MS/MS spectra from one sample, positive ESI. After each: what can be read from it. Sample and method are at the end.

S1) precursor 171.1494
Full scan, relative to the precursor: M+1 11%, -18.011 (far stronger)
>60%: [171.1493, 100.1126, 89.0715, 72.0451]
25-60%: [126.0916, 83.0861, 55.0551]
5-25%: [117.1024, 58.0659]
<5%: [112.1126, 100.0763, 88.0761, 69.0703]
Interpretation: C9H19N2O+; most likely C9H18N2O as [M+H]+. No structure assigned. (p = 0.90). Elutes at 696 s. Collision energy 40.
Peaks: 55.0551: C4H7+; 58.0659: C3H8N+; 72.0451: C3H6NO+ (C6H13N lost); 83.0861: C6H11+ (C3H8N2O lost); 89.0715: C3H9N2O+ (C6H10 lost); 100.1126: C6H14N+ (C3H5NO lost); 117.1024: C5H13N2O+ (C4H6 lost); 126.0916: C7H12NO+ (C2H7N lost); 171.1493: C9H19N2O+ (precursor)

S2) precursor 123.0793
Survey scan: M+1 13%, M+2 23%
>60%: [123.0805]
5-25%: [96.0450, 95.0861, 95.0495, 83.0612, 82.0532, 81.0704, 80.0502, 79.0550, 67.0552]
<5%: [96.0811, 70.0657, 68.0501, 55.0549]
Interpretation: Small ions: 95.0861 C7H11+, 95.0495 C6H7O+, 83.0612 C4H7N2+, 81.0704 C6H9+, 80.0502 C5H6N+, 79.0550 C6H7+, 68.0501 C4H6N+, 67.0552 C5H7+, 55.0549 C4H7+. No confident formula. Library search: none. Elutes at 697 s. Collision energy 40.

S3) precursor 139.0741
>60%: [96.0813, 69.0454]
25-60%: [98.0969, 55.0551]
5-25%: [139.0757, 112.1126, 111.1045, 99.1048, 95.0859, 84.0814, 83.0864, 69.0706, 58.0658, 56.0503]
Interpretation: Small ions: 95.0859 C7H11+, 83.0864 C6H11+, 69.0706 C5H9+, 69.0454 C3H5N2+, 58.0658 C3H8N+, 55.0551 C4H7+. No confident formula. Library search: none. The spectrum may be mixed. Elutes at 697 s. Collision energy 40.

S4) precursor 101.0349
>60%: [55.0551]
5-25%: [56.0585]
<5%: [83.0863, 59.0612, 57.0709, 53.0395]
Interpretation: Ion formula probably C3H5N2O2+. The spectrum may be mixed. Elutes at 699 s. Collision energy 40.

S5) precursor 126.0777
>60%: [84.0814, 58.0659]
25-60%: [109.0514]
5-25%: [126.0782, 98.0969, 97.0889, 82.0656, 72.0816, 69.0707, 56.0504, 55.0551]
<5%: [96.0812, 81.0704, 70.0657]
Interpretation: C4H8N5+; most likely C4H7N5 as [M+H]+. No structure assigned. (p = 0.82) The spectrum may be mixed. Elutes at 699 s. Collision energy 40.
Possible structures for C4H7N5 [M+H]+ (probability): 2-(1H-imidazol-5-yl)guanidine, NC(N)=Nc1cnc[nH]1, p=0.16; 2,4,6-Triaminopyrimidine, Nc1cc(N)nc(N)n1, p=0.10; 4-amino-1H-imidazole-5-carboximidamide, N=C(N)c1[nH]cnc1N, p=0.04; not listed, p=0.70
Peaks: 109.0514: C4H5N4+ (NH3 lost); 126.0782: C4H8N5+ (precursor)

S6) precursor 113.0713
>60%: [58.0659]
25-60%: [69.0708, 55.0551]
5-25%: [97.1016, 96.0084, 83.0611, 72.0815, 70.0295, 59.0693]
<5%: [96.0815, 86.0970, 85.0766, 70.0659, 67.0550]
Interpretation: Ion formula probably C5H9N2O+. The call may need more than this one scan. (p = 0.67) The spectrum may be mixed. Elutes at 701 s. Collision energy 40.
Peaks: 55.0551: C4H7+ (CH2N2O lost); 58.0659: C3H8N+ (C2HNO lost); 70.0295: C3H4NO+ (C2H5N lost); 70.0659: C4H8N+ (HNCO lost); 83.0611: C4H7N2+ (CH2O lost); 85.0766: C4H9N2+ (CO lost)

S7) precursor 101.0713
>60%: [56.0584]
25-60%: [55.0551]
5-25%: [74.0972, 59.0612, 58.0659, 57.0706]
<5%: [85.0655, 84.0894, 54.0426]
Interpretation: C4H9N2O+; most likely C4H8N2O as [M+H]+. No structure assigned. The spectrum may be mixed. Elutes at 701 s. Collision energy 40.

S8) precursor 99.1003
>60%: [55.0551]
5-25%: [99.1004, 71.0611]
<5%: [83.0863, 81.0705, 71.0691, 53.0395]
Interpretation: No confident formula. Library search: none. The spectrum may be mixed. Elutes at 703 s. Collision energy 40.

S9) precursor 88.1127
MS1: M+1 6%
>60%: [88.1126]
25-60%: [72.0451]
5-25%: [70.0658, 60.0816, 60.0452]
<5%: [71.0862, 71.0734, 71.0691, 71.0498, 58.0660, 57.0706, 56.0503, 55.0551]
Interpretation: Ion formula probably C5H14N+. The call may need more than this one scan. Elutes at 705 s. Collision energy 40.

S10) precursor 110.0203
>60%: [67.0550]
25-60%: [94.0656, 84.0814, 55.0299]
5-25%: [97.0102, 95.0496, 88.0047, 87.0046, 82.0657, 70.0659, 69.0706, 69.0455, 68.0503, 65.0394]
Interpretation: Small ions: 65.0394 C5H5+. No confident formula. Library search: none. Elutes at 706 s. Collision energy 40.

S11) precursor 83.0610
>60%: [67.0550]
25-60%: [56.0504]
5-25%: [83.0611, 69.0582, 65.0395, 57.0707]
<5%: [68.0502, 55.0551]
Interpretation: Neutral losses: HCN to 56.0504. Small ions: 56.0504 C3H6N+. No confident formula. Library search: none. Elutes at 708 s. Collision energy 40.

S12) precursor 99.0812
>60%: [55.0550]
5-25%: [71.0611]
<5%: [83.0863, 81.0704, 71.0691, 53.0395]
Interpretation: C6H11O+; most likely C6H10O as [M+H]+. No structure assigned. (p = 0.72) The spectrum may be mixed. Elutes at 709 s. Collision energy 40.
Possible structures for C6H10O [M+H]+ (probability): Mesityl oxide, CC(=O)C=C(C)C, p=0.41; 2-Methyl-2-pentenal, CCC=C(C)C=O, p=0.05; 4-Methyl-2-pentenal, CC(C)C=CC=O, p=0.03; not listed, p=0.51
Peaks: 55.0550: C4H7+ (C2H4O lost)

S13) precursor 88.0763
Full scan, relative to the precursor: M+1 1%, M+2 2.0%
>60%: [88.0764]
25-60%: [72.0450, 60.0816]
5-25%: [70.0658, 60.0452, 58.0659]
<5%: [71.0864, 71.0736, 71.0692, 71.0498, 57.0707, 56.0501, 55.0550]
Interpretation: C4H10NO+; most likely C4H9NO as [M+H]+. No structure assigned. (p = 0.87). Elutes at 712 s. Collision energy 40.
Possible structures for C4H9NO [M+H]+ (probability): Dimethylacetamide, CC(=O)N(C)C, p=0.32; Isobutyramide, CC(C)C(N)=O, p=0.13; Butyramide, CCCC(N)=O, p=0.07; 2-methylazetidin-2-ol, CC1(O)CCN1, p=0.06; 2-amino-2-methylcyclopropan-1-ol, CC1(N)CC1O, p=0.04; not listed, p=0.38
Peaks: 58.0659: C3H8N+ (CH2O lost); 60.0452: C2H6NO+ (C2H4 lost); 60.0816: C3H10N+ (CO lost); 70.0658: C4H8N+ (H2O lost); 71.0498: C4H7O+ (NH3 lost); 72.0450: C3H6NO+ (CH4 lost); 88.0764: C4H10NO+ (precursor)

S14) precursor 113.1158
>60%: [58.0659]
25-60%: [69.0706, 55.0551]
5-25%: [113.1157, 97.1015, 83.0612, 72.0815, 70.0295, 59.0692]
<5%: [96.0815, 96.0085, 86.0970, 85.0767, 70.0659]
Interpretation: Ion formula probably C7H14N+. What was isolated is the M+1 isotope of that ion. (p = 0.60) The spectrum may be mixed. Elutes at 713 s. Collision energy 40.

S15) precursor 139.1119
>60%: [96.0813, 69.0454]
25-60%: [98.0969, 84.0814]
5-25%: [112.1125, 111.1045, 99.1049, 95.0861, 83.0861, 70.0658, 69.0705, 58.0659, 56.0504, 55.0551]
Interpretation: Small ions: 98.0969 C6H12N+, 96.0813 C6H10N+, 95.0861 C7H11+, 84.0814 C5H10N+, 83.0861 C6H11+, 70.0658 C4H8N+, 69.0705 C5H9+, 69.0454 C3H5N2+, 55.0551 C4H7+. Commonly read as 84.0814 (lysine or pipecolate immonium), though other structures fit. No confident formula. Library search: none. The spectrum may be mixed. Elutes at 715 s. Collision energy 40.

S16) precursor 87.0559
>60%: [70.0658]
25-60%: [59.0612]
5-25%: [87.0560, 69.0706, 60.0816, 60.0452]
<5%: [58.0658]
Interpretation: Ion formula probably C3H7N2O+. The call may need more than this one scan. The spectrum may be mixed. Elutes at 720 s. Collision energy 40.

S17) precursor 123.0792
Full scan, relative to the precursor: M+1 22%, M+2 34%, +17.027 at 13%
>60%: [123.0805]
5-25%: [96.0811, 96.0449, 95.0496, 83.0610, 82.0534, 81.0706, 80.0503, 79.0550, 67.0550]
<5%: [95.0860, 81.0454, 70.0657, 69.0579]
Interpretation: Small ions: 95.0860 C7H11+, 95.0496 C6H7O+, 83.0610 C4H7N2+, 81.0706 C6H9+, 81.0454 C4H5N2+, 80.0503 C5H6N+, 79.0550 C6H7+, 70.0657 C4H8N+, 67.0550 C5H7+. Commonly read as 70.0657 (proline immonium), though other structures fit. No confident formula. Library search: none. Elutes at 720 s. Collision energy 40.

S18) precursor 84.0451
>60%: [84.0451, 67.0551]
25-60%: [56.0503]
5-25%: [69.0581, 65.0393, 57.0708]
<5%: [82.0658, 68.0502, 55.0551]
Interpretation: Neutral losses: CO to 56.0503. Small ions: 56.0503 C3H6N+. No confident formula. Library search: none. The spectrum may be mixed. Elutes at 721 s. Collision energy 40.

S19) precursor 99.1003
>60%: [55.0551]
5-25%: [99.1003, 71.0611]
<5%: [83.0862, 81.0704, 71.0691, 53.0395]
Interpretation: No confident formula. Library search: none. The spectrum may be mixed. Elutes at 723 s. Collision energy 40.

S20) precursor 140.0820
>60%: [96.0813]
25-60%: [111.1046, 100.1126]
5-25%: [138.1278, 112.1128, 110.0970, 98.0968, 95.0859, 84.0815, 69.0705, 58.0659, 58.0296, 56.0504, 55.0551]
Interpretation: Ion formula C6H10N3O+; adduct and structure open. The spectrum may be mixed. Elutes at 723 s. Collision energy 40.

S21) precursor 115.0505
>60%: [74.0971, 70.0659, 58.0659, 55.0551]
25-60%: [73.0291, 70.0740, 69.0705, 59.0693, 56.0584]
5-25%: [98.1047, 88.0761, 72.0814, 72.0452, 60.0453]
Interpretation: Small ions: 73.0291 C3H5O2+, 72.0452 C3H6NO+, 60.0453 C2H6NO+. No confident formula. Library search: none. The spectrum may be mixed. Elutes at 725 s. Collision energy 40.

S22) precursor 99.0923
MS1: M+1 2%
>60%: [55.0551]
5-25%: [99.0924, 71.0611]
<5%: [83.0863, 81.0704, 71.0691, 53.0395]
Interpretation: Ion formula probably C5H11N2+. (p = 0.66). Elutes at 726 s. Collision energy 40.
Peaks: 55.0551: C4H7+ (CH4N2 lost); 71.0611: C3H7N2+ (C2H4 lost); 99.0924: C5H11N2+ (precursor)

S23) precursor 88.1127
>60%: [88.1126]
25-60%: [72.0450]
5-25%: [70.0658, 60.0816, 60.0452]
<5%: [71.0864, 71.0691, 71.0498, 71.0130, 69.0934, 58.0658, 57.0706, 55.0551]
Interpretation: Ion formula probably C5H14N+. The call may need more than this one scan. The spectrum may be mixed. Elutes at 727 s. Collision energy 40.

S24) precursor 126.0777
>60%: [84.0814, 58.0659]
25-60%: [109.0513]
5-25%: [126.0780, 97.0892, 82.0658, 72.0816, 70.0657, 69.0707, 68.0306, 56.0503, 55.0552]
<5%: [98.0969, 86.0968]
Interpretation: C4H8N5+; most likely C4H7N5 as [M+H]+. No structure assigned. (p = 0.82) The spectrum may be mixed. Elutes at 729 s. Collision energy 40.
Possible structures for C4H7N5 [M+H]+ (probability): 2-(1H-imidazol-5-yl)guanidine, NC(N)=Nc1cnc[nH]1, p=0.16; 2,4,6-Triaminopyrimidine, Nc1cc(N)nc(N)n1, p=0.10; 4-amino-1H-imidazole-5-carboximidamide, N=C(N)c1[nH]cnc1N, p=0.04; not listed, p=0.70
Peaks: 109.0513: C4H5N4+ (NH3 lost); 126.0780: C4H8N5+ (precursor)

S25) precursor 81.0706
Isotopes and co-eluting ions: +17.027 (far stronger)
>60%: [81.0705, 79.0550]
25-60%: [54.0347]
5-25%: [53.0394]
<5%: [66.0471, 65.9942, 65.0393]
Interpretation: Neutral losses: C2H4 to 53.0394. Small ions: 79.0550 C6H7+, 65.0393 C5H5+, 53.0394 C4H5+. No confident formula. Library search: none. Elutes at 729 s. Collision energy 40.

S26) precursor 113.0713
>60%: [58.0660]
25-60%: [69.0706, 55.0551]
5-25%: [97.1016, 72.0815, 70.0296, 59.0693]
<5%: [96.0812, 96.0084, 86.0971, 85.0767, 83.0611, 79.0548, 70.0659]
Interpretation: Ion formula probably C5H9N2O+. The call may need more than this one scan. (p = 0.69) The spectrum may be mixed. Elutes at 731 s. Collision energy 40.
Peaks: 55.0551: C4H7+ (CH2N2O lost); 58.0660: C3H8N+ (C2HNO lost); 70.0296: C3H4NO+ (C2H5N lost); 85.0767: C4H9N2+ (CO lost)

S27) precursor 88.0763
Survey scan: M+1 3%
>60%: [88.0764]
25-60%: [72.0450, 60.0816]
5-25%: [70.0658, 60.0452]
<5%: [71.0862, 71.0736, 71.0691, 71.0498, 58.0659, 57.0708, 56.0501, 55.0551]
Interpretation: C4H10NO+; most likely C4H9NO as [M+H]+. No structure assigned. (p = 0.87). Elutes at 733 s. Collision energy 40.
Possible structures for C4H9NO [M+H]+ (probability): Dimethylacetamide, CC(=O)N(C)C, p=0.32; Isobutyramide, CC(C)C(N)=O, p=0.13; Butyramide, CCCC(N)=O, p=0.07; 2-methylazetidin-2-ol, CC1(O)CCN1, p=0.06; 2-amino-2-methylcyclopropan-1-ol, CC1(N)CC1O, p=0.04; not listed, p=0.38
Peaks: 58.0659: C3H8N+ (CH2O lost); 60.0452: C2H6NO+ (C2H4 lost); 60.0816: C3H10N+ (CO lost); 70.0658: C4H8N+ (H2O lost); 71.0498: C4H7O+ (NH3 lost); 72.0450: C3H6NO+ (CH4 lost); 88.0764: C4H10NO+ (precursor)

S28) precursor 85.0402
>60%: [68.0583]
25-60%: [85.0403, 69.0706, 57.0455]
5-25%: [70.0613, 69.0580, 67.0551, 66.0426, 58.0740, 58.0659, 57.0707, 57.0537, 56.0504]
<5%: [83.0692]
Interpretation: Neutral losses: CO to 57.0455. Small ions: 57.0455 C2H5N2+. No confident formula. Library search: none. The spectrum may be mixed. Elutes at 733 s. Collision energy 40.

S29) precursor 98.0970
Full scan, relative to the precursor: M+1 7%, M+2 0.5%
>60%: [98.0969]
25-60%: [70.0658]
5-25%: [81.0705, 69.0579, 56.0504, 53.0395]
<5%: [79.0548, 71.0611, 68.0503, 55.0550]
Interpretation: C6H12N+; most likely C6H11N as [M+H]+. No structure assigned. (p = 0.74). Elutes at 734 s. Collision energy 40.
Peaks: 53.0395: C4H5+ (C2H7N lost); 55.0550: C4H7+ (C2H5N lost); 56.0504: C3H6N+ (C3H6 lost); 68.0503: C4H6N+ (C2H6 lost); 70.0658: C4H8N+ (C2H4 lost); 81.0705: C6H9+ (NH3 lost); 98.0969: C6H12N+ (precursor)

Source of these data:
Organism: Mus musculus
Instrument: ABI Sciex 5600 TripleTOF
Study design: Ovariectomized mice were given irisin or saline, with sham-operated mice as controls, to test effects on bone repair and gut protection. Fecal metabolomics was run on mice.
Treatment: ovariectomy plus saline injection
Material: Feces
Run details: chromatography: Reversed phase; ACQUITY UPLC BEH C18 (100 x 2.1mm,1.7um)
Title: Irisin promotes bone tissue repair and intestinal protection in osteoporotic mice
